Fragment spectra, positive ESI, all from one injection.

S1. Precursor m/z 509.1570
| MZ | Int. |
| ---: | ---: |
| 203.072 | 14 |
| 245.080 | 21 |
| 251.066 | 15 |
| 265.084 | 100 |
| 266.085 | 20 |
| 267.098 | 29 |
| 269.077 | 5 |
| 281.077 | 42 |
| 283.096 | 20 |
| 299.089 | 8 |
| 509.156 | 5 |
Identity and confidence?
Ion C29H26NaO7+, likely [M+Na]+ of C29H26O7; structure open. This scan alone may not settle the call. (p = 0.86). It comes off at 6.4 min.
Peaks: m/z 509.156 precursor; m/z 281.077 C15H14NaO4+; m/z 269.077 C14H14NaO4+; m/z 267.098 C15H16NaO3+; m/z 251.066 C14H12NaO3+; m/z 245.080 C14H13O4+

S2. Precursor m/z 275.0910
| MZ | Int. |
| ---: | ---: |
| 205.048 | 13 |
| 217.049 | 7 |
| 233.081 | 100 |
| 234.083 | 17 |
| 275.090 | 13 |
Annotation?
Ion C15H15O5+, likely [M+H]+ of C15H14O5; structure open. This scan alone may not settle the call. (p = 0.76). It comes off at 6.4 min.
Peaks: m/z 275.090 precursor; m/z 233.081 C13H13O4+ loss of C2H2O; m/z 217.049 C12H9O4+ loss of C3H6O; m/z 205.048 C11H9O4+ loss of C4H6O

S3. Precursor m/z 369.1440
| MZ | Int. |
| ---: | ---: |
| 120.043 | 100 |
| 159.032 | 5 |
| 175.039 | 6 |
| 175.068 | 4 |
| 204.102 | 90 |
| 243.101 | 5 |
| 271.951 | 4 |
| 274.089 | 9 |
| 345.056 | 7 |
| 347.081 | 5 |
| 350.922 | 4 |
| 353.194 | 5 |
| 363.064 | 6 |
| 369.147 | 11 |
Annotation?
Ion C20H21N2O5+, likely [M+H]+ of C20H20N2O5; structure open. (p = 0.77). It comes off at 6.4 min.
Peaks: m/z 369.147 precursor; m/z 243.101 C15H15O3+; m/z 204.102 C12H14NO2+; m/z 175.039 C10H7O3+; m/z 120.043 C7H6NO+

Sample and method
Sample origin: Citrus sinensis
Acquired on: maXis 4G
Preparation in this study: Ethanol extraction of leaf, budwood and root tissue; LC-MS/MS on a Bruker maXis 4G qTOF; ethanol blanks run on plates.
Material: Roots
Strain: Hamlin scion
Setting: orchard grove
Health: Sick
Extract: ethanol
Disease rating: 5
Genotype: rootstock Swingle
Dataset: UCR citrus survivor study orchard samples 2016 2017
